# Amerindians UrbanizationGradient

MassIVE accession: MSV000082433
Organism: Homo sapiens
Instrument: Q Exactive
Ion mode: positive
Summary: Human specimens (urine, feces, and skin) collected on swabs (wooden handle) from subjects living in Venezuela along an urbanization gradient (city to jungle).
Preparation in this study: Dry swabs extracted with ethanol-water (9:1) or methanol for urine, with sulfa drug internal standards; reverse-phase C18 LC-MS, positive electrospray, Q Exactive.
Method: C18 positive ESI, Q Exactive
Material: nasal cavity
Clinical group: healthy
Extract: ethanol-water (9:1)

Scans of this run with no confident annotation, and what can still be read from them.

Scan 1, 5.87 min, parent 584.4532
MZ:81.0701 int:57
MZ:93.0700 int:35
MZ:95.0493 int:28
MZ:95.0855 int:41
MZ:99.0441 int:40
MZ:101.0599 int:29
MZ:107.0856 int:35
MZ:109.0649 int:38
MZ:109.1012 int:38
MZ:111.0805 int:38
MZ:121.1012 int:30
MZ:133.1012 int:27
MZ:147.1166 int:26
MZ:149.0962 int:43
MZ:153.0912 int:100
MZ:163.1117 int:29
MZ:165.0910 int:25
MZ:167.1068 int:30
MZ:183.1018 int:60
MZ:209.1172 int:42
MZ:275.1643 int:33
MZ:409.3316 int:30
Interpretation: Likely formula C33H58O7 ([M+NH4]+, ion C33H62NO7+). (p = 0.88).
Peak formulas, by exact mass: 81.0701: C6H9+; 93.0700: C7H9+; 95.0493: C6H7O+; 95.0855: C7H11+; 99.0441: C5H7O2+; 101.0599: C5H9O2+; 107.0856: C8H11+; 109.0649: C7H9O+; 109.1012: C8H13+; 111.0805: C7H11O+; 147.1166: C11H15+; 149.0962: C10H13O+; 153.0912: C9H13O2+; 163.1117: C11H15O+; 165.0910: C10H13O2+; 167.1068: C10H15O2+; 183.1018: C10H15O3+; 209.1172: C12H17O3+; 275.1643: C17H23O3+; 409.3316: C25H45O4+ (loss of C8H17NO3)

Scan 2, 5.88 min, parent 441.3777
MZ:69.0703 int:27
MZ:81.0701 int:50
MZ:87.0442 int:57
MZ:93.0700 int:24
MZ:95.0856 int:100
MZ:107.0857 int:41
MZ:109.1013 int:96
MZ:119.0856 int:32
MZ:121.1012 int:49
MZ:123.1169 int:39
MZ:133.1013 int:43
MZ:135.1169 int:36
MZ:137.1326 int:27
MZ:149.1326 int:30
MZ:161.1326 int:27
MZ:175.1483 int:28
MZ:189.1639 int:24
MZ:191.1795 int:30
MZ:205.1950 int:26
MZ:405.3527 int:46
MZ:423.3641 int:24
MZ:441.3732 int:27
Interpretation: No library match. Formula candidates: C27H53O2S+, score 0.16. Low-mass fragments fit 161.1326 C12H17+, 149.1326 C11H17+, 137.1326 C10H17+, 135.1169 C10H15+, 123.1169 C9H15+, 119.0856 C9H11+, 109.1013 C8H13+, 107.0857 C8H11+, 95.0856 C7H11+, 93.0700 C7H9+, 87.0442 C4H7O2+, 81.0701 C6H9+, 69.0703 C5H9+.

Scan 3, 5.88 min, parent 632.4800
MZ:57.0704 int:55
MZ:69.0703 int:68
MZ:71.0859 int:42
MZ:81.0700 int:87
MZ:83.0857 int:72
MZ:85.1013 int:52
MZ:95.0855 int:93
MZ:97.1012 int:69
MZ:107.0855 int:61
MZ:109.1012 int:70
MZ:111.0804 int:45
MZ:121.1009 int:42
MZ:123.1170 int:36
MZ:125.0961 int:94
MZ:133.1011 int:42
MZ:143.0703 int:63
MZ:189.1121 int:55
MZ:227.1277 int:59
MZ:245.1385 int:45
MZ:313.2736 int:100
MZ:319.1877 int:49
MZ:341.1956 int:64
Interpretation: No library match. Formula: undetermined. Low-mass fragments fit 123.1170 C9H15+, 109.1012 C8H13+, 107.0855 C8H11+, 97.1012 C7H13+, 95.0855 C7H11+, 85.1013 C6H13+, 83.0857 C6H11+, 81.0700 C6H9+, 71.0859 C5H11+, 69.0703 C5H9+, 57.0704 C4H9+.

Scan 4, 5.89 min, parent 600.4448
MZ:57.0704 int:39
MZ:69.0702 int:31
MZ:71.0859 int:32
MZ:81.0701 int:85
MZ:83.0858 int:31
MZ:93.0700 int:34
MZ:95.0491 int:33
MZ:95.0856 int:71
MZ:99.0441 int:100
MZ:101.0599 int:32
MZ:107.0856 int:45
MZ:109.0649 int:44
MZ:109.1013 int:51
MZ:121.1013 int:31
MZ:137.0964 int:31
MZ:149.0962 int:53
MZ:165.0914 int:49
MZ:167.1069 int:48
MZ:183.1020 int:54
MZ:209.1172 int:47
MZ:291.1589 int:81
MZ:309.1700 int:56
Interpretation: Likely formula C33H58O8 ([M+NH4]+, ion C33H62NO8+). A better scan would help confirm this. (p = 0.84).
Peak formulas, by exact mass: 57.0704: C4H9+; 69.0702: C5H9+; 71.0859: C5H11+; 81.0701: C6H9+; 83.0858: C6H11+; 93.0700: C7H9+; 95.0491: C6H7O+; 95.0856: C7H11+; 99.0441: C5H7O2+; 101.0599: C5H9O2+; 107.0856: C8H11+; 109.0649: C7H9O+; 109.1013: C8H13+; 137.0964: C9H13O+; 149.0962: C10H13O+; 165.0914: C10H13O2+; 167.1069: C10H15O2+; 183.1020: C10H15O3+; 209.1172: C12H17O3+; 291.1589: C17H23O4+; 309.1700: C17H25O5+

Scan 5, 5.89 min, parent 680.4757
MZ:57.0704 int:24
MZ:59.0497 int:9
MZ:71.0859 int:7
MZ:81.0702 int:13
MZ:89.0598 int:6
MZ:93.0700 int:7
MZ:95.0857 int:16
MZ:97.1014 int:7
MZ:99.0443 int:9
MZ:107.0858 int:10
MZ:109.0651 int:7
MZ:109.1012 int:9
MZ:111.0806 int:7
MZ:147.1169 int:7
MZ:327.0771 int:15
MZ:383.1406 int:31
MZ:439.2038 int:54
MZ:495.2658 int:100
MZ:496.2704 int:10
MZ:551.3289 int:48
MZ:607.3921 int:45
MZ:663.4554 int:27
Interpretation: Likely Tris(2,4-di-tert-butylphenyl)phosphate, CC(C)(C)c1ccc(OP(=O)(Oc2ccc(C(C)(C)C)cc2C(C)(C)C)Oc2ccc(C(C)(C)C)cc2C(C)(C)C)c(C(C)(C)C)c1 (C42H63O4P, [M+NH4]+). Likely class: Organic phosphoric acids and derivatives. (p = 0.81).
Chance of each structure for C42H63O4P [M+NH4]+: Tris(2,4-di-tert-butylphenyl)phosphate, CC(C)(C)c1ccc(OP(=O)(Oc2ccc(C(C)(C)C)cc2C(C)(C)C)Oc2ccc(C(C)(C)C)cc2C(C)(C)C)c(C(C)(C)C)c1 (0.81); other (0.19)
Peak formulas, by exact mass: 57.0704: C4H9+; 59.0497: C3H7O+; 71.0859: C5H11+; 81.0702: C6H9+; 93.0700: C7H9+; 95.0857: C7H11+; 97.1014: C7H13+; 107.0858: C8H11+; 109.0651: C7H9O+; 109.1012: C8H13+; 111.0806: C7H11O+; 147.1169: C11H15+; 327.0771: C18H16O4P+; 383.1406: C22H24O4P+; 439.2038: C26H32O4P+; 495.2658: C30H40O4P+ (loss of C12H27N); 551.3289: C34H48O4P+ (loss of C8H19N); 607.3921: C38H56O4P+ (loss of C4H11N); 663.4554: C42H64O4P+ (loss of NH3)

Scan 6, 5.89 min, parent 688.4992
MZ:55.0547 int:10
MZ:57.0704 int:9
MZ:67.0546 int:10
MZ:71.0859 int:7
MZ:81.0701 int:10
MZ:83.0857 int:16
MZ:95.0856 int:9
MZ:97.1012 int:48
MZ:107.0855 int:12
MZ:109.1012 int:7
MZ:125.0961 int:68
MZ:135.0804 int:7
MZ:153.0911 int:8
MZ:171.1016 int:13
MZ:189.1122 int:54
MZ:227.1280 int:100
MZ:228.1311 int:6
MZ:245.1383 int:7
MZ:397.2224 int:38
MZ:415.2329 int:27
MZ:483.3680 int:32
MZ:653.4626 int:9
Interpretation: Best ion formula, uncertain: C37H70NO10+.
Peak formulas, by exact mass: 55.0547: C4H7+; 57.0704: C4H9+; 67.0546: C5H7+; 71.0859: C5H11+; 81.0701: C6H9+; 83.0857: C6H11+; 95.0856: C7H11+; 97.1012: C7H13+; 107.0855: C8H11+; 109.1012: C8H13+; 135.0804: C9H11O+; 153.0911: C9H13O2+; 171.1016: C9H15O3+; 189.1122: C9H17O4+; 227.1280: C12H19O4+; 245.1383: C12H21O5+; 415.2329: C21H35O8+; 483.3680: C28H51O6+; 653.4626: C37H65O9+ (loss of H2O + NH3)

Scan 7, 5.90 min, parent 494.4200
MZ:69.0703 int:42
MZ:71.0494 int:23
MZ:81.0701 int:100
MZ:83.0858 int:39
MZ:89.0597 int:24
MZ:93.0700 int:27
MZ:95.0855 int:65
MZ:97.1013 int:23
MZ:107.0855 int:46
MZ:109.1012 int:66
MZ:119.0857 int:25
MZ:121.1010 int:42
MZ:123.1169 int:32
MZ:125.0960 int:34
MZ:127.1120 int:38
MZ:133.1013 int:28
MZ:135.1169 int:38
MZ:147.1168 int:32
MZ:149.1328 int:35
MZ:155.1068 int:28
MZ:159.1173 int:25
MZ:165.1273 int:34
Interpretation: Best ion formula, uncertain: C30H56NO4+. (p = 0.64).
Chance of each structure for C30H52O4 [M+NH4]+: CC(C)=CCCC(C)=CCCC(C)=CCCC(O)C1(C)CCC(C2(C)CCC(C(C)(C)O)O2)O1 (0.08); CC(C)=CCCC(C)=CCCC(C)(O)C1CCC(C2(C)CCC(C(C)(O)CCC=C(C)C)O2)O1 (0.07); other (0.85)
Peak formulas, by exact mass: 69.0703: C5H9+; 71.0494: C4H7O+; 81.0701: C6H9+; 83.0858: C6H11+; 93.0700: C7H9+; 95.0855: C7H11+; 97.1013: C7H13+; 107.0855: C8H11+; 109.1012: C8H13+; 119.0857: C9H11+; 123.1169: C9H15+; 127.1120: C8H15O+; 135.1169: C10H15+; 147.1168: C11H15+; 149.1328: C11H17+; 155.1068: C9H15O2+; 159.1173: C12H15+; 165.1273: C11H17O+

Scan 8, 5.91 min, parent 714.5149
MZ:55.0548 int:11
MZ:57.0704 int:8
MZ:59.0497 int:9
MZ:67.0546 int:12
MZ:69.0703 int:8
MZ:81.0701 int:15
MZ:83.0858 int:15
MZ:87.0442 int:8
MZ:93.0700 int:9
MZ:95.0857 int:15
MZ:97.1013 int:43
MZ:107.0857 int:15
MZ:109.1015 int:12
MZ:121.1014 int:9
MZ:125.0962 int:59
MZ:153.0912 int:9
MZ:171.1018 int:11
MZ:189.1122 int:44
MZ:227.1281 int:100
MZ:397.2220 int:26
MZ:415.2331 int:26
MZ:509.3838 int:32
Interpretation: Best ion formula, uncertain: C39H72NO10+.
Peak formulas, by exact mass: 55.0548: C4H7+; 57.0704: C4H9+; 59.0497: C3H7O+; 67.0546: C5H7+; 69.0703: C5H9+; 81.0701: C6H9+; 83.0858: C6H11+; 87.0442: C4H7O2+; 93.0700: C7H9+; 95.0857: C7H11+; 97.1013: C7H13+; 107.0857: C8H11+; 109.1015: C8H13+; 153.0912: C9H13O2+; 171.1018: C9H15O3+; 189.1122: C9H17O4+; 227.1281: C12H19O4+; 397.2220: C21H33O7+; 415.2331: C21H35O8+; 509.3838: C30H53O6+

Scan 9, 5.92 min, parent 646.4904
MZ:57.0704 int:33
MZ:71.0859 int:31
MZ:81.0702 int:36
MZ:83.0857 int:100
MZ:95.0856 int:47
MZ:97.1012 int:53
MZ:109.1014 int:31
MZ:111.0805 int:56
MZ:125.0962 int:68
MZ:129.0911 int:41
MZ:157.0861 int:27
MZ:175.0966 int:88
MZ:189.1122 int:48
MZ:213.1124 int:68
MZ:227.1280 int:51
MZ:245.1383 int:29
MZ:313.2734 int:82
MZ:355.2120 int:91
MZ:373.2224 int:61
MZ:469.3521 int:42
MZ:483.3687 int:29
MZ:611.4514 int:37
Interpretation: Best ion formula, uncertain: C35H68NO9+.
Peak formulas, by exact mass: 57.0704: C4H9+; 71.0859: C5H11+; 81.0702: C6H9+; 83.0857: C6H11+; 95.0856: C7H11+; 97.1012: C7H13+; 109.1014: C8H13+; 111.0805: C7H11O+; 129.0911: C7H13O2+; 157.0861: C8H13O3+; 175.0966: C8H15O4+; 189.1122: C9H17O4+; 213.1124: C11H17O4+; 227.1280: C12H19O4+; 245.1383: C12H21O5+; 313.2734: C19H37O3+; 355.2120: C19H31O6+; 373.2224: C19H33O7+; 469.3521: C27H49O6+ (loss of C8H19NO3); 483.3687: C28H51O6+ (loss of C7H17NO3); 611.4514: C35H63O8+ (loss of H2O + NH3)

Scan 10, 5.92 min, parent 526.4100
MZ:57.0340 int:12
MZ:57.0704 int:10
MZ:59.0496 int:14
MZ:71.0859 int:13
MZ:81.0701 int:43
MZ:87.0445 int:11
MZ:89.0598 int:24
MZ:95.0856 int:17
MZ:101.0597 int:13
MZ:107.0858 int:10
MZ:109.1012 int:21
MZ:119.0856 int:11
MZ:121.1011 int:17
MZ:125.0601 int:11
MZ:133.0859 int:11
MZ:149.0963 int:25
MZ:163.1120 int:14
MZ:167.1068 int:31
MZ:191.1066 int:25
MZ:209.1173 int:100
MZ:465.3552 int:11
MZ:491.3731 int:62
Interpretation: Likely formula C30H52O6 ([M+NH4]+, ion C30H56NO6+). (p = 0.76).
Peak formulas, by exact mass: 57.0340: C3H5O+; 57.0704: C4H9+; 59.0496: C3H7O+; 71.0859: C5H11+; 81.0701: C6H9+; 87.0445: C4H7O2+; 95.0856: C7H11+; 101.0597: C5H9O2+; 107.0858: C8H11+; 109.1012: C8H13+; 119.0856: C9H11+; 125.0601: C7H9O2+; 149.0963: C10H13O+; 163.1120: C11H15O+; 167.1068: C10H15O2+; 191.1066: C12H15O2+; 209.1173: C12H17O3+; 465.3552: C28H49O5+ (loss of C2H7NO); 491.3731: C30H51O5+ (loss of H2O + NH3)

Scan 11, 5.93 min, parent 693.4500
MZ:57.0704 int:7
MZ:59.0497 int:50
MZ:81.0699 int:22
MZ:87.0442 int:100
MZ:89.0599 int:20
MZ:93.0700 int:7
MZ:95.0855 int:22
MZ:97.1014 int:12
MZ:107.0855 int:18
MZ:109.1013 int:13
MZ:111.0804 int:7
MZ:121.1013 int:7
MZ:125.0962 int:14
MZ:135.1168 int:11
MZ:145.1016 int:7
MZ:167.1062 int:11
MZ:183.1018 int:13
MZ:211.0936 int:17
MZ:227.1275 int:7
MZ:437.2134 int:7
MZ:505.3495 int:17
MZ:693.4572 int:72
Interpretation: Best ion formula, uncertain: C37H66NaO10+.
Peak formulas, by exact mass: 57.0704: C4H9+; 59.0497: C3H7O+; 81.0699: C6H9+; 87.0442: C4H7O2+; 93.0700: C7H9+; 95.0855: C7H11+; 97.1014: C7H13+; 107.0855: C8H11+; 109.1013: C8H13+; 111.0804: C7H11O+; 135.1168: C10H15+; 145.1016: C11H13+; 167.1062: C10H15O2+; 183.1018: C10H15O3+; 211.0936: C9H16NaO4+; 227.1275: C12H19O4+; 437.2134: C21H34NaO8+; 505.3495: C28H50NaO6+ (loss of C9H16O4); 693.4572: C37H66NaO10+ (precursor)

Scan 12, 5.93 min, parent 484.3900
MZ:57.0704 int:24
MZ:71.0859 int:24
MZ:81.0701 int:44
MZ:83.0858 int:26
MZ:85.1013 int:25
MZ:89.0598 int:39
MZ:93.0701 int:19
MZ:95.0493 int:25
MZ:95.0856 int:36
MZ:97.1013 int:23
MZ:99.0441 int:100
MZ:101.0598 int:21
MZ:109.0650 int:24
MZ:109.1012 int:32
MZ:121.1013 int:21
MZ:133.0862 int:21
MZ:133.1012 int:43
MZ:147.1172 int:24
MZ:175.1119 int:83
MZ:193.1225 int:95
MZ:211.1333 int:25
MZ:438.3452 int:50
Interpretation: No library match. Formula: undetermined. Low-mass fragments fit 147.1172 C11H15+, 109.1012 C8H13+, 97.1013 C7H13+, 95.0856 C7H11+, 93.0701 C7H9+, 89.0598 C4H9O2+, 85.1013 C6H13+, 83.0858 C6H11+, 81.0701 C6H9+, 71.0859 C5H11+, 57.0704 C4H9+. Often a marker: 89.0598 (polyethylene glycol unit); isomers are possible.

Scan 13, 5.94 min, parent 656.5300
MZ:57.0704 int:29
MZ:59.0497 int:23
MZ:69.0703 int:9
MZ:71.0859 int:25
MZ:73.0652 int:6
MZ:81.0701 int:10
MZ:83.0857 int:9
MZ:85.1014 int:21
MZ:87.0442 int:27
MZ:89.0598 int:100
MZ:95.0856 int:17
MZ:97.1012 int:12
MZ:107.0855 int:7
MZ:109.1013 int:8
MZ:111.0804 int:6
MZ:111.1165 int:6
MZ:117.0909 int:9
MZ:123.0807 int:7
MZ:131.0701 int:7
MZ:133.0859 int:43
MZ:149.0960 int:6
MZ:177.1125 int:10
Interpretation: [M+NH4]+ of C34H70O10; a weak lead is CCCCCCCCCCCCCCCCOCCOCCOCCOCCOCCOCCOCCOCCOCCO or something close to it. (p = 0.68).
Chance of each structure for C34H70O10 [M+NH4]+: CCCCCCCCCCCCCCCCOCCOCCOCCOCCOCCOCCOCCOCCOCCO (0.68); other (0.32)
Peak formulas, by exact mass: 57.0704: C4H9+; 59.0497: C3H7O+; 69.0703: C5H9+; 71.0859: C5H11+; 73.0652: C4H9O+; 81.0701: C6H9+; 83.0857: C6H11+; 85.1014: C6H13+; 87.0442: C4H7O2+; 95.0856: C7H11+; 97.1012: C7H13+; 107.0855: C8H11+; 109.1013: C8H13+; 111.0804: C7H11O+; 111.1165: C8H15+; 117.0909: C6H13O2+; 131.0701: C6H11O3+; 149.0960: C10H13O+

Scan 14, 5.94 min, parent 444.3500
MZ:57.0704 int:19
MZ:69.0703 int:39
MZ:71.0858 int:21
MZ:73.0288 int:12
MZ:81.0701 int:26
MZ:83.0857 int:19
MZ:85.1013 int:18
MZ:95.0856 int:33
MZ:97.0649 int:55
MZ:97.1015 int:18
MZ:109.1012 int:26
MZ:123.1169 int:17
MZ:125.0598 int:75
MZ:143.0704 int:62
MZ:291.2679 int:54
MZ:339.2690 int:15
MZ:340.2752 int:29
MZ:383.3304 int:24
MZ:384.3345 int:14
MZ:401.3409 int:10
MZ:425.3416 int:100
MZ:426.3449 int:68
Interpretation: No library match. Formula: undetermined. Low-mass fragments fit 123.1169 C9H15+, 109.1012 C8H13+, 97.1015 C7H13+, 95.0856 C7H11+, 85.1013 C6H13+, 83.0857 C6H11+, 81.0701 C6H9+, 73.0288 C3H5O2+, 71.0858 C5H11+, 69.0703 C5H9+, 57.0704 C4H9+.

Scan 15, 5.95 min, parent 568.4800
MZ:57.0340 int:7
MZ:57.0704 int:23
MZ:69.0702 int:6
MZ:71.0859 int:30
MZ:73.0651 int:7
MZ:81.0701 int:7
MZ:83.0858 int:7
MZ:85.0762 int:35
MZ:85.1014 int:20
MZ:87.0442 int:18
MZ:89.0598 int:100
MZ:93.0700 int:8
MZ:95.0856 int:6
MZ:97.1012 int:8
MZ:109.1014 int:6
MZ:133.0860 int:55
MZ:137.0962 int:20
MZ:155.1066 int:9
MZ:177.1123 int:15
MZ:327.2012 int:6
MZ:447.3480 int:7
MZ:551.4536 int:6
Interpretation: [M+NH4]+ of C30H62O8; a weak lead is CCCCCCCCCCCCCCCCOCCOCCOCCOCCOCCOCCOCCO or something close to it. (p = 0.51).
Chance of each structure for C30H62O8 [M+NH4]+: CCCCCCCCCCCCCCCCOCCOCCOCCOCCOCCOCCOCCO (0.38); other (0.62)
Peak formulas, by exact mass: 57.0340: C3H5O+; 57.0704: C4H9+; 69.0702: C5H9+; 71.0859: C5H11+; 73.0651: C4H9O+; 81.0701: C6H9+; 83.0858: C6H11+; 85.1014: C6H13+; 87.0442: C4H7O2+; 93.0700: C7H9+; 95.0856: C7H11+; 97.1012: C7H13+; 109.1014: C8H13+; 137.0962: C9H13O+; 155.1066: C9H15O2+; 327.2012: C14H31O8+; 551.4536: C30H63O8+ (loss of NH3)
